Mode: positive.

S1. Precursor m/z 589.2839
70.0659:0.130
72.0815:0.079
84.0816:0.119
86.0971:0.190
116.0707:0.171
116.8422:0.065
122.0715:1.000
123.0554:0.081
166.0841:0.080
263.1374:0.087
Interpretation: Fragments with one fitting formula: 123.0554 C6H7N2O+, 122.0715 C6H8N3+, 116.0707 C5H10NO2+, 86.0971 C5H12N+, 84.0816 C5H10N+, 72.0815 C4H10N+, 70.0659 C4H8N+. No formula scored well. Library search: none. It comes off at 3.9 min.

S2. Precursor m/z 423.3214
81.0705:0.109 (C6H9+)
93.0703:0.109 (C7H9+)
95.0859:0.207 (C7H11+)
107.0860:0.150 (C8H11+)
109.1012:0.100 (C8H13+)
119.0862:0.092 (C9H11+)
121.1014:0.140 (C9H13+)
133.1012:0.138 (C10H13+)
135.1163:0.095 (C10H15+)
145.1008:0.101 (C11H13+)
149.0962:0.093 (C10H13O+)
149.1321:0.106 (C11H17+)
153.0993:0.070
161.1325:0.075 (C12H17+)
163.1477:0.075 (C12H19+)
173.1328:0.089 (C13H17+)
175.1470:0.102
187.1489:0.071 (C14H19+)
199.1493:0.090 (C15H19+)
201.1637:0.122 (C15H21+)
392.3868:0.072
423.3203:1.000 (C24H43N2O4+ precursor)
Interpretation: Ion C24H43N2O4+, likely [M+H]+ of C24H42N2O4; structure open. A better scan would help confirm this. (p = 0.76). It comes off at 5.3 min.

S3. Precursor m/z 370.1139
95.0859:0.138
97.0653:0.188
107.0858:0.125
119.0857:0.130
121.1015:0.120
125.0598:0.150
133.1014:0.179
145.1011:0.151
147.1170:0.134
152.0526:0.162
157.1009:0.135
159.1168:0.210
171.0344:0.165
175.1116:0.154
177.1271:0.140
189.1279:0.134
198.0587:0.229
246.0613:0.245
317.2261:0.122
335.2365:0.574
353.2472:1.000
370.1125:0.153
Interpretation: Fragments with one fitting formula: 159.1168 C12H15+, 157.1009 C12H13+, 147.1170 C11H15+, 145.1011 C11H13+, 133.1014 C10H13+, 125.0598 C7H9O2+, 121.1015 C9H13+, 119.0857 C9H11+, 107.0858 C8H11+, 97.0653 C6H9O+, 95.0859 C7H11+. No formula scored well. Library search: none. It comes off at 4.9 min.

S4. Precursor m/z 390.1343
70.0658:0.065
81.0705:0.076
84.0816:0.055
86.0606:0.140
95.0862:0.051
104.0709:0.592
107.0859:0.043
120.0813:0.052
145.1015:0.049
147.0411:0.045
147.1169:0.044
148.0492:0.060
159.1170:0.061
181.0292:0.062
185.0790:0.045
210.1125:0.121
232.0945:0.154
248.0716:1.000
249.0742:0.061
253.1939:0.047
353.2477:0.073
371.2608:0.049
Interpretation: Fragments with one fitting formula: 159.1170 C12H15+, 120.0813 C8H10N+, 104.0709 C4H10NO2+, 95.0862 C7H11+, 86.0606 C4H8NO+, 84.0816 C5H10N+, 81.0705 C6H9+, 70.0658 C4H8N+. Candidate ion formulas, none certain: C18H25NNaO5S+ (score 0.08, explains 86%). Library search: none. It comes off at 3.8 min.

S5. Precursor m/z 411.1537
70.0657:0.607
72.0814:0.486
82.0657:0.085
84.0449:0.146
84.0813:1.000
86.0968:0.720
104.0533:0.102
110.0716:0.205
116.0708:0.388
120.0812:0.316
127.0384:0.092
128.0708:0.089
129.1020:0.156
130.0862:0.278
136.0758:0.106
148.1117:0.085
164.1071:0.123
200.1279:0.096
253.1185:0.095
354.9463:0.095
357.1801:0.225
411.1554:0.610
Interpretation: Fragments with one fitting formula: 164.1071 C10H14NO+, 148.1117 C10H14N+, 136.0758 C8H10NO+, 130.0862 C6H12NO2+, 128.0708 C6H10NO2+, 120.0812 C8H10N+, 116.0708 C5H10NO2+, 110.0716 C5H8N3+, 86.0968 C5H12N+, 84.0813 C5H10N+, 84.0449 C4H6NO+, 82.0657 C5H8N+, 72.0814 C4H10N+, 70.0657 C4H8N+. Candidate ion formulas, none certain: C14H27N4O8S+ (score 0.25, explains 92%). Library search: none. It comes off at 2.5 min.

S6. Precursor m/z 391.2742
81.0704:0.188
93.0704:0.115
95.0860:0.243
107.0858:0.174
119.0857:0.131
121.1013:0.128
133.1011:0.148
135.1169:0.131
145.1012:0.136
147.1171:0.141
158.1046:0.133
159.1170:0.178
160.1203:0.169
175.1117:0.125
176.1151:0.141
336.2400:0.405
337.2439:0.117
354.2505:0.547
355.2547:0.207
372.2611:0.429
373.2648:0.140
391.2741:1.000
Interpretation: Fragments with one fitting formula: 159.1170 C12H15+, 147.1171 C11H15+, 145.1012 C11H13+, 135.1169 C10H15+, 133.1011 C10H13+, 121.1013 C9H13+, 119.0857 C9H11+, 107.0858 C8H11+, 95.0860 C7H11+, 93.0704 C7H9+, 81.0704 C6H9+. No formula scored well. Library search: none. It comes off at 4.9 min.

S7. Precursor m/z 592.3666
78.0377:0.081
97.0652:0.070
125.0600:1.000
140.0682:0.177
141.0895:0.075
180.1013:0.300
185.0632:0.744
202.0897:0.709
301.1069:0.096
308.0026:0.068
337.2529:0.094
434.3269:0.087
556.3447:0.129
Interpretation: Fragments with one fitting formula: 125.0600 C7H9O2+, 97.0652 C6H9O+. No formula scored well. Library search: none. It comes off at 4.8 min.

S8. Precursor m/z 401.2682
57.0524:0.052
57.0773:0.057
81.0441:0.060
81.0706:0.065 (C6H9+)
95.0860:0.098 (C7H11+)
107.0863:0.080 (C8H11+)
123.1173:0.084 (C9H15+)
135.1171:0.128 (C10H15+)
151.0754:1.000 (C9H11O2+)
159.1164:0.080 (C12H15+)
177.0908:0.151 (C11H13O2+)
177.1277:0.089 (C12H17O+)
191.1064:0.406 (C12H15O2+)
194.0414:0.069
203.1072:0.079 (C13H15O2+ (C12H22O2 lost))
205.1231:0.141 (C13H17O2+ (C12H20O2 lost))
401.2722:0.136 (C25H37O4+ precursor)
Interpretation: Tentatively 11'-carboxy-gamma-tocotrienol, CC(=CCCC1(C)CCc2cc(O)c(C)c(C)c2O1)CCC=C(C)CCC(=O)O or a related isomer (C25H36O4, [M+H]+). Likely class: Prenol lipids. (p = 0.52). It comes off at 6.8 min.
Candidates for C25H36O4 [M+H]+, with the chance of each: 11'-carboxy-gamma-tocotrienol, CC(=CCCC1(C)CCc2cc(O)c(C)c(C)c2O1)CCC=C(C)CCC(=O)O (0.34); something else (0.66)

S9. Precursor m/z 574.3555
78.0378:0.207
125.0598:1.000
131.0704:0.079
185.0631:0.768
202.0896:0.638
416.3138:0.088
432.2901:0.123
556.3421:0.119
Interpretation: Fragments with one fitting formula: 131.0704 C6H11O3+, 125.0598 C7H9O2+. Candidate ion formulas, none certain: C33H52NO5S+ (score 0.27, explains 85%). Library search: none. It comes off at 5.0 min.

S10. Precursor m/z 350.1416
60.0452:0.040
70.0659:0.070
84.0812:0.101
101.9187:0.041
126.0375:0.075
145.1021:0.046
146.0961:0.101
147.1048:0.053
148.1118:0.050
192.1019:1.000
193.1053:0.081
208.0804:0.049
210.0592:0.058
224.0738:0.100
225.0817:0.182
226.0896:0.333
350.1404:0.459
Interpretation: Candidate ion formulas, none certain: C18H24NO4S+ (score 0.87, explains 88%). Top candidate: [M+H]+ of C18H23NO4S. Under C18H24NO4S+: peaks explained: 226.0896 C11H16NO2S+, 224.0738 C11H14NO2S+, 210.0592 C10H12NO2S+, 208.0804 C11H14NOS+, 192.1019 C11H14NO2+, 148.1118 C10H14N+, 146.0961 C10H12N+, 145.1021 C11H13+, 126.0375 C6H8NS+, 84.0812 C5H10N+, 70.0659 C4H8N+. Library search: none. It comes off at 3.9 min.

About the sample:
Source: Rattus norvegicus
Mass spectrometer: Q Exactive
Sample metadata: strain: Sprague Dawley; method: C18 reverse phase, positive mode, Q Exactive; extract: methanol-water methanol-water (1:1); latitude and longitude as deposited: 42.06 N, 87.67 W; material: feces; time: time point 1; treatment: prebiotic diet (GOS and polydextrose)
Title: ONR Primary - Stool and Plasma
Keywords: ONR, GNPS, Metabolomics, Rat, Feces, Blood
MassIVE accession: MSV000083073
